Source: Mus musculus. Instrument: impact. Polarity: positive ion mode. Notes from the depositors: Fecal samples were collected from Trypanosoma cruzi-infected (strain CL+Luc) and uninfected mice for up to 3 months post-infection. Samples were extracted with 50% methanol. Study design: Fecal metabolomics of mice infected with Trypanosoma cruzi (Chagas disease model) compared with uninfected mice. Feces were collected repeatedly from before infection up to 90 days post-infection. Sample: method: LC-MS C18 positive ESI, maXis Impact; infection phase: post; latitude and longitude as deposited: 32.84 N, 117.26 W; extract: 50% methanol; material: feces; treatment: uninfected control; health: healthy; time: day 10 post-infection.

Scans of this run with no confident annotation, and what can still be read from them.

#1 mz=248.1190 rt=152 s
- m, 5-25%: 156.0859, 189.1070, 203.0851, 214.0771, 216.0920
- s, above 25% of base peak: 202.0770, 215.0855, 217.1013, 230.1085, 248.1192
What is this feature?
Losses from the precursor: H2O to 230.1085, CH4O to 216.0920, C2H6O to 202.0770.

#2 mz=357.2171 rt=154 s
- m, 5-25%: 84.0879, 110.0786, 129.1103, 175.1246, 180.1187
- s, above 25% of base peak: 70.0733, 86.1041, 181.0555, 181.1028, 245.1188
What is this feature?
Unknown.

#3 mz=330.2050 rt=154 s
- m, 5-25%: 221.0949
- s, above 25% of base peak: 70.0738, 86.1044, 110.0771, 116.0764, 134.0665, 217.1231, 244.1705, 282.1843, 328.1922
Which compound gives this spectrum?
Tentative composition C15H28N3O5+. A better scan would help confirm this. Much of the strong signal is not assigned to this ion.

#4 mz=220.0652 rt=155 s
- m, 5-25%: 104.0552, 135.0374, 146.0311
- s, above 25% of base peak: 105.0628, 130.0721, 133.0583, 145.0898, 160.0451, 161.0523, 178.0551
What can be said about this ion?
Losses from the precursor: C2H2O to 178.0551, C2H4O2 to 160.0451.

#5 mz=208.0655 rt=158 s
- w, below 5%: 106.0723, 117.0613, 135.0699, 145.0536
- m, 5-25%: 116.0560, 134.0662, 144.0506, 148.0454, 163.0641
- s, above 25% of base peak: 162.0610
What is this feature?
Tentative composition C7H14NO4S+. A better scan would help confirm this.

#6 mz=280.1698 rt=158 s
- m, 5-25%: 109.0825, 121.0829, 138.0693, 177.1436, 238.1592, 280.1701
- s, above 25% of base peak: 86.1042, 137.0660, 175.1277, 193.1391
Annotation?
Tentative composition C14H22N3O3+. A better scan would help confirm this. Much of the strong signal is not assigned to this ion.

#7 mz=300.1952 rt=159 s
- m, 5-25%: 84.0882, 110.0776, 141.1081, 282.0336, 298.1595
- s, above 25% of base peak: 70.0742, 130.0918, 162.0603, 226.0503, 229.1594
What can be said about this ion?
Tentative composition C14H26N3O4+. A better scan would help confirm this. Much of the strong signal is not assigned to this ion.

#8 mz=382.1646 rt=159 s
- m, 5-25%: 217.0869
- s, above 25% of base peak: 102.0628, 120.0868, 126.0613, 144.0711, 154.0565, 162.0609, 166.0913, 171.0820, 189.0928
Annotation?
Tentative composition C17H24N3O7+. A better scan would help confirm this.

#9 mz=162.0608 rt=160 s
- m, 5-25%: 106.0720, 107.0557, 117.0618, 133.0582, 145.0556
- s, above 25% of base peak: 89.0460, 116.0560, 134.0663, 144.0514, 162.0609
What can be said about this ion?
Losses from the precursor: H2O to 144.0514, CO to 134.0663, CH2O2 to 116.0560.

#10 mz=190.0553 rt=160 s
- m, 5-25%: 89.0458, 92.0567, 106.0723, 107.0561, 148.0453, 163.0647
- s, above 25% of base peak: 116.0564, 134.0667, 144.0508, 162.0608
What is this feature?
Reads as metal adduct ion. Confidence 0.68.

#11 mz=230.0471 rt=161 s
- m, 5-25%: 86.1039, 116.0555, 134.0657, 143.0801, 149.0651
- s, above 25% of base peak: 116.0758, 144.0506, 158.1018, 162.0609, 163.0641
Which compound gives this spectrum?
Tentative composition C7H13NNaO4S+. This ion alone may not settle the call. Much of the strong signal is not assigned to this ion.

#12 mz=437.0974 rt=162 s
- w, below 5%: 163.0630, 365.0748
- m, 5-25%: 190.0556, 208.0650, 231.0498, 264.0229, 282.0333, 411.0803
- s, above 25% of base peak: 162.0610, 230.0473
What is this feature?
Tentative composition C20H18N2NaO8+. Confidence 0.87.
Peak assignments: m/z 230.0473 C12H8NO4+ | m/z 411.0803 C18H16N2NaO8+ loss of C2H2

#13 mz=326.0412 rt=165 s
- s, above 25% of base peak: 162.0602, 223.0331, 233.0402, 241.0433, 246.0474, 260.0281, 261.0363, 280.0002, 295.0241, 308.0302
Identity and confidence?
Ion formula C11H12N5O3S2+; adduct and structure open.

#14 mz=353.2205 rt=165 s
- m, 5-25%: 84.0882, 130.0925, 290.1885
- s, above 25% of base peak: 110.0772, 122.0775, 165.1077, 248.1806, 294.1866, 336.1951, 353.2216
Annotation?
Losses from the precursor: NH3 to 336.1951.

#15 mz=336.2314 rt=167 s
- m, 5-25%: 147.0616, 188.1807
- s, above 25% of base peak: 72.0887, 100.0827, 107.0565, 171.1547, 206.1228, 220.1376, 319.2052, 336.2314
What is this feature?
Ion formula C18H30N3O3+; adduct and structure open. A better scan would help confirm this. Much of the strong signal is not assigned to this ion.
